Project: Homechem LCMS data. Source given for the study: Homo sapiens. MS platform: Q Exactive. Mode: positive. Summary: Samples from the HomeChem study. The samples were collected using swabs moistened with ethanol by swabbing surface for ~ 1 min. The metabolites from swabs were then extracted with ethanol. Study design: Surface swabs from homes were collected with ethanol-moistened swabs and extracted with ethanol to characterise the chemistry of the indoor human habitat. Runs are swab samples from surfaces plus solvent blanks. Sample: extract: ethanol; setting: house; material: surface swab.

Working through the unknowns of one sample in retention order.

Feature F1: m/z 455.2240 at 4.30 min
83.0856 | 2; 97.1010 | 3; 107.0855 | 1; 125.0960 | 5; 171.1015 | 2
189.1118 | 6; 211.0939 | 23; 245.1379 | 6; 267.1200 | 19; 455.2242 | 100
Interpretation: Tentative composition C21H36NaO9+.
Peaks: 455.2242 C21H36NaO9+ precursor; 267.1200 C12H20NaO5+ (loss of C9H16O4); 245.1379 C12H21O5+; 211.0939 C9H16NaO4+; 189.1118 C9H17O4+; 171.1015 C9H15O3+; 107.0855 C8H11+; 97.1010 C7H13+; 83.0856 C6H11+

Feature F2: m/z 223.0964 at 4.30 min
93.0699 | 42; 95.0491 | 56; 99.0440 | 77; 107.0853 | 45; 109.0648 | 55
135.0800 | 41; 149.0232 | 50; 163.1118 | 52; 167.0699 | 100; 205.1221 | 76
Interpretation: Ion C12H15O4+, likely [M+H]+ of C12H14O4; structure open.
Peaks: 167.0699 C9H11O3+ (loss of C3H4O); 149.0232 C8H5O3+ (loss of C4H10O); 109.0648 C7H9O+ (loss of C5H6O3); 107.0853 C8H11+ (loss of C4H4O4); 99.0440 C5H7O2+ (loss of C7H8O2); 95.0491 C6H7O+ (loss of C6H8O3); 93.0699 C7H9+ (loss of C5H6O4)

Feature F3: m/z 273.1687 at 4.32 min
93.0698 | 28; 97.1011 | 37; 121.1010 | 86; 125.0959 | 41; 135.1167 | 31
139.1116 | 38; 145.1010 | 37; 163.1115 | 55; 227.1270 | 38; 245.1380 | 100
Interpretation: Tentative composition C14H25O5+.
Peaks: 245.1380 C12H21O5+ (loss of C2H4); 227.1270 C12H19O4+ (loss of C2H6O); 163.1115 C11H15O+ (loss of C3H10O4); 145.1010 C11H13+ (loss of C3H12O5); 139.1116 C9H15O+ (loss of C5H10O4); 135.1167 C10H15+ (loss of C4H10O5); 97.1011 C7H13+ (loss of C7H12O5); 93.0698 C7H9+ (loss of C7H16O5)

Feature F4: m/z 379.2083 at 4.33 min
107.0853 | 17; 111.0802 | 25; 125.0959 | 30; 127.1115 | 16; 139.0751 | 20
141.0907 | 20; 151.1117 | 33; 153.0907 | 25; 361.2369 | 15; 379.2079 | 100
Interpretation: Tentative composition C19H32NaO6+.
Peaks: 379.2079 C19H32NaO6+ precursor; 153.0907 C9H13O2+; 151.1117 C10H15O+; 141.0907 C8H13O2+; 139.0751 C8H11O2+; 127.1115 C8H15O+; 111.0802 C7H11O+; 107.0853 C8H11+

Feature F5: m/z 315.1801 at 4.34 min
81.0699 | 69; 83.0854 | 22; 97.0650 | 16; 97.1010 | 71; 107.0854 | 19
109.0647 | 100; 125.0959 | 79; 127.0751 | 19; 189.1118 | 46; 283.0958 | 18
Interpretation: Ion C16H27O6+, likely [M+H]+ of C16H26O6; structure open.
Peaks: 189.1118 C9H17O4+ (loss of C7H10O2); 127.0751 C7H11O2+ (loss of C9H16O4); 109.0647 C7H9O+; 107.0854 C8H11+; 97.1010 C7H13+; 97.0650 C6H9O+; 83.0854 C6H11+; 81.0699 C6H9+

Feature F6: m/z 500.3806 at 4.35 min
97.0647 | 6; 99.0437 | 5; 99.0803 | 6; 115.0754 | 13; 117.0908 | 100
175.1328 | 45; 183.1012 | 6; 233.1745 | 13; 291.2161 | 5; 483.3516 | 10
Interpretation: [M+NH4]+ of C24H50O9, probably PPG (8), CC(O)COC(C)COC(C)COC(C)COC(C)COC(C)COC(C)COC(C)CO. Likely class: Organooxygen compounds.
Peaks: 483.3516 C24H51O9+ (loss of NH3); 233.1745 C12H25O4+; 183.1012 C10H15O3+; 175.1328 C9H19O3+; 117.0908 C6H13O2+; 115.0754 C6H11O2+; 99.0803 C6H11O+; 99.0437 C5H7O2+; 97.0647 C6H9O+
Structure candidates for C24H50O9 [M+NH4]+, most likely first: PPG (8), CC(O)COC(C)COC(C)COC(C)COC(C)COC(C)COC(C)COC(C)CO, p=75%; OCCCOCCCOCCCOCCCOCCCOCCCOCCCOCCCO, p=5%; CC(O)COC(C)COC(C)COC(C)COCC(C)OCC(C)OCC(C)OCC(C)O, p=4%; something else, p=16%

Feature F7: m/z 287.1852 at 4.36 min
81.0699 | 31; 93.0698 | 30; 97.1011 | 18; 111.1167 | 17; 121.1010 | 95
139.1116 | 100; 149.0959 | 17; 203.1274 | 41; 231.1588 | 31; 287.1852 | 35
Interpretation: Ion C15H27O5+, likely [M+H]+ of C15H26O5; structure open.
Peaks: 287.1852 C15H27O5+ precursor; 231.1588 C12H23O4+ (loss of C3H4O); 203.1274 C10H19O4+ (loss of C5H8O); 149.0959 C10H13O+ (loss of C5H14O4); 139.1116 C9H15O+ (loss of C6H12O4); 111.1167 C8H15+ (loss of C7H12O5); 97.1011 C7H13+ (loss of C8H14O5); 93.0698 C7H9+ (loss of C8H18O5); 81.0699 C6H9+

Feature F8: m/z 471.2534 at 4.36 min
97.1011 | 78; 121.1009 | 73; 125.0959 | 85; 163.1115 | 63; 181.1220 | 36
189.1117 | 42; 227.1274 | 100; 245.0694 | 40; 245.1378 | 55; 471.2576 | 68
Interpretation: Formula candidates: C19H39N2O11+ (score 0.55, explains 96%). Assuming C19H39N2O11+: main product ions: 245.1378 C12H21O5+, 227.1274 C12H19O4+, 189.1117 C9H17O4+, 181.1220 C11H17O2+, 163.1115 C11H15O+, 97.1011 C7H13+. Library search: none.
